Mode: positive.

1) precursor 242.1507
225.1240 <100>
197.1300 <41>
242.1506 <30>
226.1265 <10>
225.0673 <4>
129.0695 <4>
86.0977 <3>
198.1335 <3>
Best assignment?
Neutral losses: NH3 to 225.1240, CH3NO to 197.1300. Likely CC(C)CC1NC(=O)C(CCC(N)=O)NC1=O or a close isomer (C11H19N3O3, [M+H]+). Likely class: Carboxylic acids and derivatives. Eluted at 103 s.
Chance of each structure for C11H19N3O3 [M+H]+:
- CC(C)CC1NC(=O)C(CCC(N)=O)NC1=O 0.72
- not listed 0.28

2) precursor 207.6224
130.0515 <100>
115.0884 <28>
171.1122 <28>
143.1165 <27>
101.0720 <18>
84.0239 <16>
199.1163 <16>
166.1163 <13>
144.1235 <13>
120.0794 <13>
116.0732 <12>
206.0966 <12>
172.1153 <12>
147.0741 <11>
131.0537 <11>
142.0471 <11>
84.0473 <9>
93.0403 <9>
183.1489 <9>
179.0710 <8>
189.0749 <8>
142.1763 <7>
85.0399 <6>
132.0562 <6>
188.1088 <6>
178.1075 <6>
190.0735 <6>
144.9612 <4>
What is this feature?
Unknown. Eluted at 103 s.

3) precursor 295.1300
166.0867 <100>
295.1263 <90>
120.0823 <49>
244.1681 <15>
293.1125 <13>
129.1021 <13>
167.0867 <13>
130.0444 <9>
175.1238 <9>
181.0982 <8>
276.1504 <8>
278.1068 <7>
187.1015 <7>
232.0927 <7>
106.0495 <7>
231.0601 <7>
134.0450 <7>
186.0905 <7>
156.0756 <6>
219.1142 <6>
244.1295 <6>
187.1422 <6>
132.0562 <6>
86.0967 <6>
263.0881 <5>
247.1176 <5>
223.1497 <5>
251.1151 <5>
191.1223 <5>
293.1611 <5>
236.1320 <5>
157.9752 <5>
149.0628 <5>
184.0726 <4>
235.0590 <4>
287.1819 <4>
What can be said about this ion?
Neutral losses: C5H7NO3 to 166.0867. [M+H]+ of C14H18N2O5; best candidate, uncertain: Glutamylphenylalanine, NC(CCC(=O)NC(Cc1ccccc1)C(=O)O)C(=O)O. Eluted at 105 s.
Chance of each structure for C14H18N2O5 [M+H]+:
- Glutamylphenylalanine, NC(CCC(=O)NC(Cc1ccccc1)C(=O)O)C(=O)O 0.58
- not listed 0.42

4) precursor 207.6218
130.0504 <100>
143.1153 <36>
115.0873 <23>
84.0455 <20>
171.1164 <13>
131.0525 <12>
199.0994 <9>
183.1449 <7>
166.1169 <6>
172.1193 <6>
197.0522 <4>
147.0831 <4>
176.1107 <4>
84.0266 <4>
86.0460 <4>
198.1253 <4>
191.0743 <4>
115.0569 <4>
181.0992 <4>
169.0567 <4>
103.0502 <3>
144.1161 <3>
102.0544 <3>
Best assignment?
No annotation. Eluted at 106 s.

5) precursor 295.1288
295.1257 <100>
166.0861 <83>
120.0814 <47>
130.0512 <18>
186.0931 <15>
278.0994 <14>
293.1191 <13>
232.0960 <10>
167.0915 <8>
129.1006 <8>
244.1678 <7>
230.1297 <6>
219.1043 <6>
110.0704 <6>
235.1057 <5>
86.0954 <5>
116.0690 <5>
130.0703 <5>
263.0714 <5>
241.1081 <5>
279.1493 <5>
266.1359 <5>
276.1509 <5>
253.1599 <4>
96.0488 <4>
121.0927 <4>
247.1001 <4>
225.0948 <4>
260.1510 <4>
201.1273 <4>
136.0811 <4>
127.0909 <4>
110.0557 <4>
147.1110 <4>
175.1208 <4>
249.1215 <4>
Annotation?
Neutral losses: C5H7NO3 to 166.0861. [M+H]+ of C14H18N2O5; best candidate, uncertain: Glutamylphenylalanine, NC(CCC(=O)NC(Cc1ccccc1)C(=O)O)C(=O)O. Likely class: Carboxylic acids and derivatives. Eluted at 108 s.
Chance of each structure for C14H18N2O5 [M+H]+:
- Glutamylphenylalanine, NC(CCC(=O)NC(Cc1ccccc1)C(=O)O)C(=O)O 0.58
- not listed 0.42

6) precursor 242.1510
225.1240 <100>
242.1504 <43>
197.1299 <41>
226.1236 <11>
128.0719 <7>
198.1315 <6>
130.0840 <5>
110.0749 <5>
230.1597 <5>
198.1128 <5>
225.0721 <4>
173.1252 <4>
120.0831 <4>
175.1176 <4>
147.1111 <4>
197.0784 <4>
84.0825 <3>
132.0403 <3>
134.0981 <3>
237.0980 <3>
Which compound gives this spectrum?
Neutral losses: NH3 to 225.1240, CH3NO to 197.1299. [M+H]+ of C11H19N3O3; a weak lead is CC(C)CC1NC(=O)C(CCC(N)=O)NC1=O or something close to it. Likely class: Carboxylic acids and derivatives. Eluted at 108 s.
Chance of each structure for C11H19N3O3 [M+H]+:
- CC(C)CC1NC(=O)C(CCC(N)=O)NC1=O 0.67
- not listed 0.33

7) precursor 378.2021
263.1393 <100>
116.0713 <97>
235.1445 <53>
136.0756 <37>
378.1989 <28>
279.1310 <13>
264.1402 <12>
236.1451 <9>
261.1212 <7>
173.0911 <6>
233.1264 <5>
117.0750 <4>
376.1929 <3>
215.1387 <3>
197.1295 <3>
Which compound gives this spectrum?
[M+H]+ of C19H27N3O5; a weak lead is Val-Tyr-Pro, CC(C)C(N)C(=O)NC(Cc1ccc(O)cc1)C(=O)N1CCCC1C(=O)O or something close to it. Likely class: Carboxylic acids and derivatives. Eluted at 114 s.
Chance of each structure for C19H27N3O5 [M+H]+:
- Val-Tyr-Pro, CC(C)C(N)C(=O)NC(Cc1ccc(O)cc1)C(=O)N1CCCC1C(=O)O 0.13
- Tyr-Val-Pro, CC(C)C(NC(=O)C(N)Cc1ccc(O)cc1)C(=O)N1CCCC1C(=O)O 0.04
- not listed 0.83

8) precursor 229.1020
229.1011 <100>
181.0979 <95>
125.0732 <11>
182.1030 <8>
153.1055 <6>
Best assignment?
Neutral losses: CH4S to 181.0979. Ion formula probably C10H17N2O2S+. Eluted at 126 s.
Chance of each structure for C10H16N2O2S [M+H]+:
- cyclo(methionylpropyl), CSCCC1NC(=O)C2CCCN2C1=O 0.30
- not listed 0.70

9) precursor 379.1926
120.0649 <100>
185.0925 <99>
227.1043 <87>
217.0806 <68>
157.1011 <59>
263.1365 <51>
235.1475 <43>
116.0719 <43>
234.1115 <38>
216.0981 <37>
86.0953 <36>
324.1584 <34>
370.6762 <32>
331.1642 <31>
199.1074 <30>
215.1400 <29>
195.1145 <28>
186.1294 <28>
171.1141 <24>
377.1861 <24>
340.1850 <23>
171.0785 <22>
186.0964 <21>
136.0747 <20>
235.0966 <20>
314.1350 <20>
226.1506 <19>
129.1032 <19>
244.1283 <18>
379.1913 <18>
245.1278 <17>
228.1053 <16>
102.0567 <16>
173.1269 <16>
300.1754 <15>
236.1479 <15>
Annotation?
Ion C16H28N4NaO5+, likely [M+Na]+ of C16H28N4O5; structure open. This ion alone may not settle the call. Eluted at 133 s.

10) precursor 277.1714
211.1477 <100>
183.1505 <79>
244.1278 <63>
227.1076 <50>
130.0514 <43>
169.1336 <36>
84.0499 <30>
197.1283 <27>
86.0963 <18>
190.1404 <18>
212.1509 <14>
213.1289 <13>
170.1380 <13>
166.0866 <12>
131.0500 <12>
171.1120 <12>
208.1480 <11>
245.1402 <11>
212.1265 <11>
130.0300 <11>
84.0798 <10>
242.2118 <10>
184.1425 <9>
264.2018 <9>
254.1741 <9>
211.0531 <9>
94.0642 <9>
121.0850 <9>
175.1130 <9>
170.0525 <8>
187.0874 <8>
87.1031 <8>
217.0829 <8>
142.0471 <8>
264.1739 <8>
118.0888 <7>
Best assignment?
Small ions: 121.0850 C5H13O3+, 86.0963 C5H12N+, 84.0798 C5H10N+. Commonly read as 86.0963 (leucine or isoleucine immonium), though other structures fit. Eluted at 143 s.

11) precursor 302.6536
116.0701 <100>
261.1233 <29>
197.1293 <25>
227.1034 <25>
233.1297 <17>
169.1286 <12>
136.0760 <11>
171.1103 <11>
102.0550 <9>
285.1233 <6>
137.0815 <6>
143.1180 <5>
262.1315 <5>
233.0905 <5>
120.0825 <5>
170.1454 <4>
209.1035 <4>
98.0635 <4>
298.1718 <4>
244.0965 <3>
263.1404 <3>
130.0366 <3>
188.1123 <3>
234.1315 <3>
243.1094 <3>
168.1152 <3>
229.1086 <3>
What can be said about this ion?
Small ions: 102.0550 C4H8NO2+. Eluted at 143 s.

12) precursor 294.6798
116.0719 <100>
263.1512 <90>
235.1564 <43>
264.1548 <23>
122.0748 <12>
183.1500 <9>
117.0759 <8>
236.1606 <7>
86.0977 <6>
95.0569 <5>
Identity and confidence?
Small ions: 86.0977 C5H12N+. Eluted at 167 s.

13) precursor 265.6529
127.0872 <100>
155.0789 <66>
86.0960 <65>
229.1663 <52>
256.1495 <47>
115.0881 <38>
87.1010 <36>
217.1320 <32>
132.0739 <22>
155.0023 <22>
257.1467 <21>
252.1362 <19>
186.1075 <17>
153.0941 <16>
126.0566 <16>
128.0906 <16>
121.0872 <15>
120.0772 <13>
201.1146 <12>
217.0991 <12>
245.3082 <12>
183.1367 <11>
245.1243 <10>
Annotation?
No confident match or formula. Eluted at 186 s.

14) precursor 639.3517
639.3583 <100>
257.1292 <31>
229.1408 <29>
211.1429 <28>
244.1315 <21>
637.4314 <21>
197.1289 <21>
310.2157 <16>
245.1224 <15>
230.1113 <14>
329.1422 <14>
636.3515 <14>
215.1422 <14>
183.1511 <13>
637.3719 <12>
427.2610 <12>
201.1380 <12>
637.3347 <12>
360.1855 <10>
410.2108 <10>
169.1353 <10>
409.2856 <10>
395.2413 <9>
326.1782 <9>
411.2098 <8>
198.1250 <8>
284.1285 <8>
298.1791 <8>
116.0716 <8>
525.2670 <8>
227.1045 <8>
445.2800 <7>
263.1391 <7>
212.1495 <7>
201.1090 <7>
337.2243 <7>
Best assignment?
Small ions: 169.1353 C9H17N2O+, 116.0716 C5H10NO2+. Candidate ion formulas, none certain: C28H47N8O9+, score 0.09. Eluted at 198 s.

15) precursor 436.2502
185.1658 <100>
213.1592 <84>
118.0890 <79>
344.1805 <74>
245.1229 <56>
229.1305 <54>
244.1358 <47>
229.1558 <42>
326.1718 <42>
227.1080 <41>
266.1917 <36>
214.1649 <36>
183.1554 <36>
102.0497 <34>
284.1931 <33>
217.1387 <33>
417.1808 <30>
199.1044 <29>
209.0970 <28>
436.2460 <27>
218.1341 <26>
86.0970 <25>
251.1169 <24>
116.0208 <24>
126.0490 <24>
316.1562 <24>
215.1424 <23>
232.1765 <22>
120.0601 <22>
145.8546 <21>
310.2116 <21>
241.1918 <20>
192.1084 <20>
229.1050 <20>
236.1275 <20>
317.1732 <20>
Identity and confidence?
Small ions: 86.0970 C5H12N+. Commonly read as 86.0970 (leucine or isoleucine immonium), though other structures fit. Eluted at 207 s.

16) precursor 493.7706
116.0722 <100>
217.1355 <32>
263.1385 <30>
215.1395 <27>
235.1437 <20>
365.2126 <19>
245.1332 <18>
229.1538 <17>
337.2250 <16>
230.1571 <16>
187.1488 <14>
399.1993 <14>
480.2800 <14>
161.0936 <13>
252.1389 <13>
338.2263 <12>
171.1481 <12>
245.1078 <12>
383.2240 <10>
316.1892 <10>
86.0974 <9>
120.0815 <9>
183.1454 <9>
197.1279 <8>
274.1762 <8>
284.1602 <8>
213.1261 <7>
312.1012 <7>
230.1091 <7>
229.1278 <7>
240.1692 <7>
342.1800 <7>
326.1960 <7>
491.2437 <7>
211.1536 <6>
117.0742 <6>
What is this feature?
Small ions: 116.0722 C5H10NO2+, 86.0974 C5H12N+. Eluted at 216 s.

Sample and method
Organism: Staphylococcus haemolyticus
Mass spectrometer: maXis
Sample: extract: methanol; setting: healthy human skin isolate; material: bacterial culture supernatant extract; medium: Tryptic Soy Broth
Title: Staphylococcus healthy skin isolates
